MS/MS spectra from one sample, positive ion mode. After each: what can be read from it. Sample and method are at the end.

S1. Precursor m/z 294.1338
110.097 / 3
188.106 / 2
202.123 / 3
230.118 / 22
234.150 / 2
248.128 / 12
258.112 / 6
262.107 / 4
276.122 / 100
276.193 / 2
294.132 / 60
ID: Likely formula C15H19NO5 ([M+H]+, ion C15H20NO5+). RT = 3.6 min

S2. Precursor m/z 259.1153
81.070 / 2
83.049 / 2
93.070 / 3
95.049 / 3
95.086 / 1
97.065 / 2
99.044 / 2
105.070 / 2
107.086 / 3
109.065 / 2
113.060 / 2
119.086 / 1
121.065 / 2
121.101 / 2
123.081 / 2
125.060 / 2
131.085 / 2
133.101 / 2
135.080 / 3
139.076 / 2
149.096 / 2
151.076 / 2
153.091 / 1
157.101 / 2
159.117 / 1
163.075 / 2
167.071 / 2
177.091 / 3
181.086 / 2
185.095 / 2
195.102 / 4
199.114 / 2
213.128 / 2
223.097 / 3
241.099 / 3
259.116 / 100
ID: Likely formula C10H20O6 ([M+Na]+, ion C10H20NaO6+). Another ion of the same compound would help confirm this. Estimated probability 0.93. RT = 3.6 min.
Peak formulas, by exact mass: m/z 259.116 C10H20NaO6+ (precursor) | m/z 181.086 C10H13O3+ | m/z 167.071 C9H11O3+ | m/z 163.075 C10H11O2+ | m/z 153.091 C9H13O2+ | m/z 151.076 C9H11O2+ | m/z 139.076 C8H11O2+ | m/z 135.080 C9H11O+ | m/z 131.085 C10H11+ | m/z 125.060 C7H9O2+ | m/z 123.081 C8H11O+ | m/z 121.065 C8H9O+ | m/z 119.086 C9H11+ | m/z 113.060 C6H9O2+ | m/z 109.065 C7H9O+ | m/z 107.086 C8H11+ | m/z 105.070 C8H9+ | m/z 99.044 C5H7O2+ | m/z 97.065 C6H9O+ | m/z 95.086 C7H11+ | m/z 95.049 C6H7O+ | m/z 93.070 C7H9+ | m/z 83.049 C5H7O+ | m/z 81.070 C6H9+

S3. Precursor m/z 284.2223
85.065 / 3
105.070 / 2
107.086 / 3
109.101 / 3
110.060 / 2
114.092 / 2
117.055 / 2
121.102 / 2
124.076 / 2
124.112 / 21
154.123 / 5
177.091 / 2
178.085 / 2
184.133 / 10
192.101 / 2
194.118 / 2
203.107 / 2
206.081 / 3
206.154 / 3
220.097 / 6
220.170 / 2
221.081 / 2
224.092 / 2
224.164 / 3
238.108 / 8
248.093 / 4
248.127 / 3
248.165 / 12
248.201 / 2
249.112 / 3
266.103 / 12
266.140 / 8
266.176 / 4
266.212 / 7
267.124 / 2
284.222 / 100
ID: Tentative composition C16H30NO3+. RT = 3.5 min

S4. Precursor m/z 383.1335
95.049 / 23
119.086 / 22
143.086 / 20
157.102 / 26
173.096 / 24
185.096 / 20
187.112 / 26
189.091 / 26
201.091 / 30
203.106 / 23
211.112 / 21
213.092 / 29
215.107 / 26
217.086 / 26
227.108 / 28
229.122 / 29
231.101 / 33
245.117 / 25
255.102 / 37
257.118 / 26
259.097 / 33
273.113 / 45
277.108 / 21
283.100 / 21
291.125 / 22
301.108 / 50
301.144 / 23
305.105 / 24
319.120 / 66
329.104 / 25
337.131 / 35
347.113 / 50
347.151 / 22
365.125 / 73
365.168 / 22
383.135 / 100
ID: Likely formula C18H22O9 ([M+H]+, ion C18H23O9+). Estimated probability 0.93. RT = 3.5 min.
Peak formulas, by exact mass: m/z 383.135 C18H23O9+ (precursor) | m/z 347.113 C18H19O7+ | m/z 301.108 C17H17O5+ | m/z 273.113 C16H17O4+ | m/z 259.097 C15H15O4+ | m/z 257.118 C16H17O3+ | m/z 255.102 C16H15O3+ | m/z 245.117 C15H17O3+ | m/z 231.101 C14H15O3+ | m/z 229.122 C15H17O2+ | m/z 227.108 C15H15O2+ | m/z 217.086 C13H13O3+ | m/z 215.107 C14H15O2+ | m/z 213.092 C14H13O2+ | m/z 211.112 C15H15O+ | m/z 203.106 C13H15O2+ | m/z 201.091 C13H13O2+ | m/z 189.091 C12H13O2+ | m/z 187.112 C13H15O+ | m/z 185.096 C13H13O+ | m/z 173.096 C12H13O+ | m/z 157.102 C12H13+ | m/z 143.086 C11H11+ | m/z 119.086 C9H11+ | m/z 95.049 C6H7O+

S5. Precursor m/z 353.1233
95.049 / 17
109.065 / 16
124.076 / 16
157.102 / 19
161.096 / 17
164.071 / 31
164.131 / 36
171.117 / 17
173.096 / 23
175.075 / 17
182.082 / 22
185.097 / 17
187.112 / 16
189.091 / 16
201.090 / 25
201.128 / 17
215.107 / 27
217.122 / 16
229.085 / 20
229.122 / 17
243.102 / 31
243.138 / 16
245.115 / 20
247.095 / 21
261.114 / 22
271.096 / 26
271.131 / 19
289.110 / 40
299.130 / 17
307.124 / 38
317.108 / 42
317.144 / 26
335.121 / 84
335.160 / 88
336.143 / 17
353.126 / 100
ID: Tentative composition C17H21O8+. RT = 3.4 min

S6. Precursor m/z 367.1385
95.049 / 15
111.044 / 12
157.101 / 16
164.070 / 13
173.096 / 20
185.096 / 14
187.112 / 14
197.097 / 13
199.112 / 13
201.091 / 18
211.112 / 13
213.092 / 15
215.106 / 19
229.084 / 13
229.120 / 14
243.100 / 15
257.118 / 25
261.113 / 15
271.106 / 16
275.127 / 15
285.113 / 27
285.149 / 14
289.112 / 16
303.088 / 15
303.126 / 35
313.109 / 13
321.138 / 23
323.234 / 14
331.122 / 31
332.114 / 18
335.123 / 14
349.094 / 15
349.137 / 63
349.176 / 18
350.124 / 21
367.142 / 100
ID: By mass alone: 157.101 C12H13+, 111.044 C6H7O2+, 95.049 C6H7O+. No formula scored well. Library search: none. RT = 3.4 min

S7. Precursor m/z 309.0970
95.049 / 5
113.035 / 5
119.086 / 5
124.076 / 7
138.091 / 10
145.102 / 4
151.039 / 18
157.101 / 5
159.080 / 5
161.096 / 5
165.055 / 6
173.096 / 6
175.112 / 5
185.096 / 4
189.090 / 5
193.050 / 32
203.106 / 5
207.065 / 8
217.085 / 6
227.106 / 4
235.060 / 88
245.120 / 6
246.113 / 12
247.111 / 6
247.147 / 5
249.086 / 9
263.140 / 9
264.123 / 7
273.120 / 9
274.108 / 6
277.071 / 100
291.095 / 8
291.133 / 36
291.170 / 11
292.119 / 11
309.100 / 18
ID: Likely formula C15H16O7 ([M+H]+, ion C15H17O7+). Estimated probability 0.84. RT = 3.4 min.
Peak formulas, by exact mass: m/z 309.100 C15H17O7+ (precursor) | m/z 277.071 C14H13O6+ | m/z 235.060 C12H11O5+ | m/z 207.065 C11H11O4+ | m/z 193.050 C10H9O4+ | m/z 189.090 C12H13O2+ | m/z 185.096 C13H13O+ | m/z 175.112 C12H15O+ | m/z 173.096 C12H13O+ | m/z 165.055 C9H9O3+ | m/z 161.096 C11H13O+ | m/z 159.080 C11H11O+ | m/z 157.101 C12H13+ | m/z 151.039 C8H7O3+ | m/z 119.086 C9H11+ | m/z 95.049 C6H7O+

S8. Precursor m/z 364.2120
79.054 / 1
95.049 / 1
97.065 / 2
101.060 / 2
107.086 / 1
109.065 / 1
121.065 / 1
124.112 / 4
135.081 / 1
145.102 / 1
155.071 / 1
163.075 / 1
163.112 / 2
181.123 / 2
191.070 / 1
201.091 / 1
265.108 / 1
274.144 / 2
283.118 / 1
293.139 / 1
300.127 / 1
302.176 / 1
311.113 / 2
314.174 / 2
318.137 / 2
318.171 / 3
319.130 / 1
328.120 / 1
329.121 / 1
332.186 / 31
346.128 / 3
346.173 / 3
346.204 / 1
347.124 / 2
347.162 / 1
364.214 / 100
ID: Likely formula C20H29NO5 ([M+H]+, ion C20H30NO5+). Estimated probability 0.70. RT = 3.5 min.
Peak formulas, by exact mass: m/z 364.214 C20H30NO5+ (precursor) | m/z 332.186 C19H26NO4+ | m/z 318.171 C18H24NO4+ | m/z 302.176 C18H24NO3+ | m/z 274.144 C16H20NO3+ | m/z 181.123 C11H17O2+ | m/z 163.112 C11H15O+ | m/z 124.112 C8H14N+ | m/z 121.065 C8H9O+ | m/z 101.060 C5H9O2+ | m/z 97.065 C6H9O+ | m/z 95.049 C6H7O+

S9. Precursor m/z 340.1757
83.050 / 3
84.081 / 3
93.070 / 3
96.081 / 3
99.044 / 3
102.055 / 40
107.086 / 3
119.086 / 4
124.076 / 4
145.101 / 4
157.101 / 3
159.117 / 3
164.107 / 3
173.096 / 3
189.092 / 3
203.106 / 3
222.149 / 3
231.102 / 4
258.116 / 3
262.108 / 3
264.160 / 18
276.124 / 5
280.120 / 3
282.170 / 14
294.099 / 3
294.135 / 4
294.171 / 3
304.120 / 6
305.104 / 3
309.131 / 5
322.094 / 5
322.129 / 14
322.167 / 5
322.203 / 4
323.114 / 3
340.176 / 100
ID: Tentative composition C17H26NO6+. Another ion of the same compound would help confirm this. Estimated probability 0.73. RT = 3.5 min.
Peak formulas, by exact mass: m/z 340.176 C17H26NO6+ (precursor) | m/z 294.171 C16H24NO4+ | m/z 282.170 C15H24NO4+ | m/z 264.160 C15H22NO3+ | m/z 262.108 C14H16NO4+ | m/z 231.102 C14H15O3+ | m/z 222.149 C13H20NO2+ | m/z 203.106 C13H15O2+ | m/z 189.092 C12H13O2+ | m/z 173.096 C12H13O+ | m/z 164.107 C10H14NO+ | m/z 159.117 C12H15+ | m/z 157.101 C12H13+ | m/z 124.076 C7H10NO+ | m/z 119.086 C9H11+ | m/z 107.086 C8H11+ | m/z 102.055 C4H8NO2+ | m/z 99.044 C5H7O2+ | m/z 96.081 C6H10N+ | m/z 93.070 C7H9+ | m/z 84.081 C5H10N+ | m/z 83.050 C5H7O+

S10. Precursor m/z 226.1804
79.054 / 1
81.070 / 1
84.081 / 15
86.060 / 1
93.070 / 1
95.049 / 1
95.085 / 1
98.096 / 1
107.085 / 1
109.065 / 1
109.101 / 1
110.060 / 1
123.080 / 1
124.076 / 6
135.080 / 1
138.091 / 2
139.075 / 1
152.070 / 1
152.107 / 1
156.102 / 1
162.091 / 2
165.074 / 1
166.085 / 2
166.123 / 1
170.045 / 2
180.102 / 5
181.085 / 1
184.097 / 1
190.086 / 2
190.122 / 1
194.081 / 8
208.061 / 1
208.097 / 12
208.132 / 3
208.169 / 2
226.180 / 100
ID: Tentative composition C13H24NO2+. This spectrum alone may not be enough to confirm it. RT = 3.5 min

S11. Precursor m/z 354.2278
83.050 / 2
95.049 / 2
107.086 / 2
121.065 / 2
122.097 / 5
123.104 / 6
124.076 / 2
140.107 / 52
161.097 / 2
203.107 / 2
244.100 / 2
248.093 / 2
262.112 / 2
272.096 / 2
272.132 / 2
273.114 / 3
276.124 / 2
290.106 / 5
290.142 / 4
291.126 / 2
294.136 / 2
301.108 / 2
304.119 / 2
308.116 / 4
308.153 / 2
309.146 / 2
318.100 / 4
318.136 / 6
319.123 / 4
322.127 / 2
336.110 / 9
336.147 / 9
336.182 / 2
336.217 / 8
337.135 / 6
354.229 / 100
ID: Likely formula C19H31NO5 ([M+H]+, ion C19H32NO5+). Estimated probability 0.70. RT = 3.5 min.
Peak formulas, by exact mass: m/z 354.229 C19H32NO5+ (precursor) | m/z 336.217 C19H30NO4+ | m/z 140.107 C8H14NO+ | m/z 122.097 C8H12N+ | m/z 95.049 C6H7O+

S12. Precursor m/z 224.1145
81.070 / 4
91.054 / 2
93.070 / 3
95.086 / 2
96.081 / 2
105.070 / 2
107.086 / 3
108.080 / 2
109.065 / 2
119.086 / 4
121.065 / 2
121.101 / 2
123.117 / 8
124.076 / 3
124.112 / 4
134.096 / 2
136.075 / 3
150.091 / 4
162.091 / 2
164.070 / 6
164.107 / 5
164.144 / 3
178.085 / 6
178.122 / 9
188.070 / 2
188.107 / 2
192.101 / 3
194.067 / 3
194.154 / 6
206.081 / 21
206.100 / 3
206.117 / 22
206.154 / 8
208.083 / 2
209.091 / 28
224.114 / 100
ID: Tentative composition C9H14N5O2+. Estimated probability 0.75. RT = 3.5 min.
Peak formulas, by exact mass: m/z 224.114 C9H14N5O2+ (precursor) | m/z 209.091 C8H11N5O2+• | m/z 208.083 C8H10N5O2+ | m/z 206.081 C9H10N4O2+• | m/z 194.067 C7H8N5O2+ | m/z 178.085 C8H10N4O+• | m/z 164.107 C8H12N4+• | m/z 124.076 C7H10NO+ | m/z 108.080 C7H10N+ | m/z 96.081 C6H10N+ | m/z 81.070 C6H9+

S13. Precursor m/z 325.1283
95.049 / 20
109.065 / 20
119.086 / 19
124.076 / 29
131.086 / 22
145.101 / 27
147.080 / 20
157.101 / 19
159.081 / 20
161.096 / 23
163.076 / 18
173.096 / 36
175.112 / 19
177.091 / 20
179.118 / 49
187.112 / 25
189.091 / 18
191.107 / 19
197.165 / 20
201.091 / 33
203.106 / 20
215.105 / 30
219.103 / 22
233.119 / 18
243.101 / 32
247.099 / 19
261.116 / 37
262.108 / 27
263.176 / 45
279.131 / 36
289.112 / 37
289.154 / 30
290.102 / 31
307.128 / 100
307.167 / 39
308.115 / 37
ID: Probably not a sample metabolite as such: calcium adduct ion, CaC11H24N3O4Na+. Estimated probability 0.61. RT = 3.6 min

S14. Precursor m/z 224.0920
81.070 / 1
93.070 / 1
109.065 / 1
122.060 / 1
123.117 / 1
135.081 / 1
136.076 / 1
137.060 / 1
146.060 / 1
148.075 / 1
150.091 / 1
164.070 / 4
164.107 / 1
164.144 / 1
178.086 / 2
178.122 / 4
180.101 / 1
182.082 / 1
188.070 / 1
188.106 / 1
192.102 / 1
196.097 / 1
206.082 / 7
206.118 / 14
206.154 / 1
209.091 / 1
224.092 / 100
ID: Likely formula C11H13NO4 ([M+H]+, ion C11H14NO4+). RT = 3.6 min

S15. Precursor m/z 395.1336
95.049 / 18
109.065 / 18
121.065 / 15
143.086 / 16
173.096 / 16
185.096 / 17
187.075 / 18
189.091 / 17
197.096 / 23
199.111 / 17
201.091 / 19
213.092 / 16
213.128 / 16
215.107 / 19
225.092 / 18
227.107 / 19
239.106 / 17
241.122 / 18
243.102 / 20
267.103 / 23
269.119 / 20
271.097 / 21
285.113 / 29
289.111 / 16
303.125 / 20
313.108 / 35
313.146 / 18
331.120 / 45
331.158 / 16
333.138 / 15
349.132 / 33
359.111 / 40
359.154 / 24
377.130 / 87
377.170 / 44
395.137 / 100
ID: By mass alone: 143.086 C11H11+, 121.065 C8H9O+, 109.065 C7H9O+, 95.049 C6H7O+. No formula scored well. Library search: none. RT = 3.4 min

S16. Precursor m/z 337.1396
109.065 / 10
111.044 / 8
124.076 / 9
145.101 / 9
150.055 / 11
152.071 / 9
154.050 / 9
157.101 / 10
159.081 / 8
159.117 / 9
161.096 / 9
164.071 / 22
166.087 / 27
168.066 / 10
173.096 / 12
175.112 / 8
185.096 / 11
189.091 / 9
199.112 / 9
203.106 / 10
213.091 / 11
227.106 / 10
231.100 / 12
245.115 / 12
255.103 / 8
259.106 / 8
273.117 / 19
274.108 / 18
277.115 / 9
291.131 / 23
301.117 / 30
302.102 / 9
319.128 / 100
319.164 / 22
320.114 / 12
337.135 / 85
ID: Losses from the precursor: NH3 to 320.114. By mass alone: 168.066 C8H10NO3+, 166.087 C9H12NO2+, 159.117 C12H15+, 157.101 C12H13+, 154.050 C7H8NO3+, 152.071 C8H10NO2+, 124.076 C7H10NO+, 111.044 C6H7O2+, 109.065 C7H9O+. No formula scored well. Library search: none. RT = 3.6 min

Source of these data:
Source given for the study: environmental samples
Instrument: Q Exactive
Preparation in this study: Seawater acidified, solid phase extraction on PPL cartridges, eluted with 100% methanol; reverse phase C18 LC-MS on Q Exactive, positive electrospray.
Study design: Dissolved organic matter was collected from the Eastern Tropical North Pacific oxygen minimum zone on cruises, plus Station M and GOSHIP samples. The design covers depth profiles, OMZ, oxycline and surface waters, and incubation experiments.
Extract: solid phase extraction (PPL), methanol
Method: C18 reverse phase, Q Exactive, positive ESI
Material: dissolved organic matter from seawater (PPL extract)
Project: Lab ETNP 2017 and 2018
Tags: DOM, marine metabolomes
